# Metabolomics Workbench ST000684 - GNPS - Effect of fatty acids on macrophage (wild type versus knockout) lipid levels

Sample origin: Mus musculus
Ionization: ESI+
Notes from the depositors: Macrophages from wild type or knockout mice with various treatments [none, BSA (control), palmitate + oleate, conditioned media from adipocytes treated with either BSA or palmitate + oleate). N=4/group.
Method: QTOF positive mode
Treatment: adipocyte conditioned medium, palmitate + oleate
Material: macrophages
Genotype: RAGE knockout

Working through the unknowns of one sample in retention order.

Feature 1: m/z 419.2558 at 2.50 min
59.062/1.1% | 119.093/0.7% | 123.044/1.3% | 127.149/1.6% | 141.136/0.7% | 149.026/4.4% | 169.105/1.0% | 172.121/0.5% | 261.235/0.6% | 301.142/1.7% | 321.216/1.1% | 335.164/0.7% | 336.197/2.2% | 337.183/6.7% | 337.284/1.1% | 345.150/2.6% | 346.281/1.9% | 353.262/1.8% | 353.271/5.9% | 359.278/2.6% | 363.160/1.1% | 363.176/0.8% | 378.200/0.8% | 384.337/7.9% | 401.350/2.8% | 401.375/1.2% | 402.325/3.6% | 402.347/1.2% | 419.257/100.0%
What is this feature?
The ion is C23H40KO4+. This ion alone may not settle the call.

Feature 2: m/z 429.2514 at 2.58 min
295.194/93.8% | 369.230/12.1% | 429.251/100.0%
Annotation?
Candidate ion formulas, none certain: C19H43O6P2+ (93% of fragment height). Mass differences fit C2H4O2 to 369.230.

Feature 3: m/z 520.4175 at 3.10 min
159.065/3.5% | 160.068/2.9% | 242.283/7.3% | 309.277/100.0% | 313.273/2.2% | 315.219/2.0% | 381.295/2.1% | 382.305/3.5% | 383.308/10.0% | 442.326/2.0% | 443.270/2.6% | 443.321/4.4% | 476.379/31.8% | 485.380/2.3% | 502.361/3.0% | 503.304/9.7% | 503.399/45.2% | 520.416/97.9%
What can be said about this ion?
Likely formula C28H54O7 ([M+NH4]+, ion C28H58NO7+).

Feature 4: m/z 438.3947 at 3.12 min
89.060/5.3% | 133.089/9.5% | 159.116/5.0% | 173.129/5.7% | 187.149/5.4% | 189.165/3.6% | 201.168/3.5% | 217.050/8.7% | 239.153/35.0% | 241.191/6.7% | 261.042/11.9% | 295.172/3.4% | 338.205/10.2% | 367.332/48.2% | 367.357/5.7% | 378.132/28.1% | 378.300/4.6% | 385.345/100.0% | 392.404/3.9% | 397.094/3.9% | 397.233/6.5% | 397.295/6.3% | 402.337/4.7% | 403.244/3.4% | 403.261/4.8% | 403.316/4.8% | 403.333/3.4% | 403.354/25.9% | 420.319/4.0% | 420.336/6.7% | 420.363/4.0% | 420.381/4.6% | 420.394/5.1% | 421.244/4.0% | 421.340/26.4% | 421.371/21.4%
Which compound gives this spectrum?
Mass differences fit NH3 to 421.371. Low-mass fragments fit 89.060 C4H9O2+.

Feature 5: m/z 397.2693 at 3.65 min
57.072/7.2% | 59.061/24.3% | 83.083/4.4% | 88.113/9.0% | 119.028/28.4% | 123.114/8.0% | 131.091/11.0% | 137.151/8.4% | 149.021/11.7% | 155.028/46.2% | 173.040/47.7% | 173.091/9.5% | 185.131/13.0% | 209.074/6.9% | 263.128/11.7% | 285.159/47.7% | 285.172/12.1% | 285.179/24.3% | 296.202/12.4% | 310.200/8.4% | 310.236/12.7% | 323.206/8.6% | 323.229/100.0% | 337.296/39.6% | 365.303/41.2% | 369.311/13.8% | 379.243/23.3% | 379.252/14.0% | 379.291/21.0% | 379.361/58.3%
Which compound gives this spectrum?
Tentative composition C21H42KO4+. This ion alone may not settle the call.

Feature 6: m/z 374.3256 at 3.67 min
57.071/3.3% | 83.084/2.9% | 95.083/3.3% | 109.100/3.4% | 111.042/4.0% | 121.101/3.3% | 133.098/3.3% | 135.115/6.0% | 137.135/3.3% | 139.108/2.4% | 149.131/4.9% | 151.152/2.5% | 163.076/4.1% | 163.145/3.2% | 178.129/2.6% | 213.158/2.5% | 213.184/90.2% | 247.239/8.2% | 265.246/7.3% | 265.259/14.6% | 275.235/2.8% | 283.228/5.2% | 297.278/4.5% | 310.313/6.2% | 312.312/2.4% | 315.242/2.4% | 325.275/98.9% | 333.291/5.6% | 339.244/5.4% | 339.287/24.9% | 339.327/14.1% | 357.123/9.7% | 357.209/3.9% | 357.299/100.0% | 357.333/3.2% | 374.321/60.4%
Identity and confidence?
Mass differences fit NH3 to 357.299, H2O + NH3 to 339.287.

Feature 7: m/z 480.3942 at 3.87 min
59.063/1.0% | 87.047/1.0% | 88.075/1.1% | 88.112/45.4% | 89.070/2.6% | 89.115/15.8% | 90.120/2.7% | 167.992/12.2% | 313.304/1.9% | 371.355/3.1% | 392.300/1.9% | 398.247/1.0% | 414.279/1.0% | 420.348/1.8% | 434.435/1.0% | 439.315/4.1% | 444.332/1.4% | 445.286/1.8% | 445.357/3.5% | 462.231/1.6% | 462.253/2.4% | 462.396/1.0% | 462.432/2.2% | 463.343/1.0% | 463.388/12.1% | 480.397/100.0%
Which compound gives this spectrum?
Low-mass fragments fit 89.070 C3H9N2O+, 88.112 C5H14N+.

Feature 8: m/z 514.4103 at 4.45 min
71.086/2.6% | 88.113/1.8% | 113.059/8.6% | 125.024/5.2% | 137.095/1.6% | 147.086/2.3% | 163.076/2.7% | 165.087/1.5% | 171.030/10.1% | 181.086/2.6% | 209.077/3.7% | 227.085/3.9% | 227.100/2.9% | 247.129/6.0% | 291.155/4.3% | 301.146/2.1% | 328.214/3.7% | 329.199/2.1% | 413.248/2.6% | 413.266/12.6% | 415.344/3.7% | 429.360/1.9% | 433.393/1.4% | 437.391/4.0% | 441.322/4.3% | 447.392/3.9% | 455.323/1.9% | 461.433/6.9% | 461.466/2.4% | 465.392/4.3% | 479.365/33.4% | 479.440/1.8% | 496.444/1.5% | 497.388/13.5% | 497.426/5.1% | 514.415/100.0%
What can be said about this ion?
Low-mass fragments fit 125.024 C6H5O3+, 71.086 C5H11+.

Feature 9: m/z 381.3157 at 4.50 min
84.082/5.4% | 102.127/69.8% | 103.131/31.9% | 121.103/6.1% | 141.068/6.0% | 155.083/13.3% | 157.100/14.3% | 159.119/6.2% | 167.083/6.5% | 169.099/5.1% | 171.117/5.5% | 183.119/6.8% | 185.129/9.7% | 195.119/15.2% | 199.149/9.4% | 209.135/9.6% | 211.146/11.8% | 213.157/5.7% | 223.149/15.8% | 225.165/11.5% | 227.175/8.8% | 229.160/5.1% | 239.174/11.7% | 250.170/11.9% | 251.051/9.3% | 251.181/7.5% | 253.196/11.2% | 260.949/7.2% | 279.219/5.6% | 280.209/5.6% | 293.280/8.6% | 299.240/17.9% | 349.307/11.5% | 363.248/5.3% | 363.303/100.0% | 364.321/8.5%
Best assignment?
Low-mass fragments fit 171.117 C13H15+, 157.100 C12H13+, 102.127 C6H16N+.

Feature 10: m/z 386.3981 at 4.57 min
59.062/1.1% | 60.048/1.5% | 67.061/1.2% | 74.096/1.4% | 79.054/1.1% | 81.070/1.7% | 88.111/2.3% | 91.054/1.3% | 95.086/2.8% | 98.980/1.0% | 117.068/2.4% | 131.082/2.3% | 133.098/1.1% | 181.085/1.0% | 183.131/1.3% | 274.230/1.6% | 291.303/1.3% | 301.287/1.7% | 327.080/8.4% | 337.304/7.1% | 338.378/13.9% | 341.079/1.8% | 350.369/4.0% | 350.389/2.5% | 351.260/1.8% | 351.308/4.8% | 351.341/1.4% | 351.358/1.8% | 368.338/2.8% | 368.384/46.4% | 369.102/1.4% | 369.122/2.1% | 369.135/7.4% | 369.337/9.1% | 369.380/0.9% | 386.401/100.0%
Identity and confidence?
The ion is C24H52NO2+.

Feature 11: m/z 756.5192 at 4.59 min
184.071/1.3% | 279.263/1.2% | 313.279/2.4% | 364.253/2.9% | 365.140/0.9% | 366.161/1.7% | 366.401/0.9% | 375.252/4.7% <C23H35O4+> | 393.262/1.2% | 413.271/1.8% | 455.221/0.8% | 516.279/1.6% | 573.531/3.3% | 597.485/15.1% | 598.386/1.0% | 615.497/6.2% <C39H67O5+> | 720.497/4.9% <C41H71NO7P+ loss of 2 H2O> | 738.507/37.0% <C41H73NO8P+ loss of H2O> | 739.547/1.4% | 756.518/100.0% <precursor>
Best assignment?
Tentatively the lipid PE 36:4;O (C41H74NO9P, [M+H]+).

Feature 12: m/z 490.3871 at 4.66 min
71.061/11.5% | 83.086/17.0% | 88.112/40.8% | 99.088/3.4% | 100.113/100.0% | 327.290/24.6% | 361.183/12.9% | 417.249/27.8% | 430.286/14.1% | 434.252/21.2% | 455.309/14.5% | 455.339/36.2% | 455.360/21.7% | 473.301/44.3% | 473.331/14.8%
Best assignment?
Tentative composition C30H52NO4+. The call may need more than this one scan.

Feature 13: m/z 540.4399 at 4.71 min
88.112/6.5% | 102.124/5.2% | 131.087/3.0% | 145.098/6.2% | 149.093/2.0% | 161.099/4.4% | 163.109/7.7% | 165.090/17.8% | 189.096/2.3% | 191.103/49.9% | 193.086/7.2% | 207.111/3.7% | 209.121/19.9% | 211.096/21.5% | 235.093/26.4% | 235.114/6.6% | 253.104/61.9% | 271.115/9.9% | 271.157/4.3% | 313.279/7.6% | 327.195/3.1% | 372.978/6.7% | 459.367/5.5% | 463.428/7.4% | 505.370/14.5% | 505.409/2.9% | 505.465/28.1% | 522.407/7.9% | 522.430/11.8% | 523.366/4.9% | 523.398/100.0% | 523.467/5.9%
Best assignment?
Mass differences fit H2O to 522.430. Low-mass fragments fit 88.112 C5H14N+.

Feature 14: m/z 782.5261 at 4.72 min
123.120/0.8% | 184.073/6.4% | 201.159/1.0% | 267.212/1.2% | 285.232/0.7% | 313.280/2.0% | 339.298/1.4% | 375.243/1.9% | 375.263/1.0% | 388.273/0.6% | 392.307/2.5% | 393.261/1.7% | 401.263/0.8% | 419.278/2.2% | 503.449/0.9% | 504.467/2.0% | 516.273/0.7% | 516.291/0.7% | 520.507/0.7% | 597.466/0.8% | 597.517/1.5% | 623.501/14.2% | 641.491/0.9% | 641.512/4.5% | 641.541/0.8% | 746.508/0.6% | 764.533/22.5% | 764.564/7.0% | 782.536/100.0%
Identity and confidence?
Tentative composition C43H77NO9P+. This scan alone may not settle the call.

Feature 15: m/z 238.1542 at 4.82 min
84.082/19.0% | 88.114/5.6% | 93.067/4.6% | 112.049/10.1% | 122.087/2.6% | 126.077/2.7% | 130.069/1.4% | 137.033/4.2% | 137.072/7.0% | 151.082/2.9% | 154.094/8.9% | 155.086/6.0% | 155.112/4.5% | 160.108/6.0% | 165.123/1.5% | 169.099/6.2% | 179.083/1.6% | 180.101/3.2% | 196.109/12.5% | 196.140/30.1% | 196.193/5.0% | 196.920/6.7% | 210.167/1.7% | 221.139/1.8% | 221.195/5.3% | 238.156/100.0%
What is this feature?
Mass differences fit C6H6 to 160.108. Low-mass fragments fit 112.049 C4H6N3O+.

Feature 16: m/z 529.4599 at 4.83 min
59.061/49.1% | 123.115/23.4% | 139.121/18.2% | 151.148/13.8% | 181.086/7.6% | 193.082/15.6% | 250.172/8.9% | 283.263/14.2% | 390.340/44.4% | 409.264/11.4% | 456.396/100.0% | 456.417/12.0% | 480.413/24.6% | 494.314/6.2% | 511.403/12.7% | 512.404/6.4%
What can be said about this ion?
Low-mass fragments fit 151.148 C11H19+, 59.061 C2H7N2+.
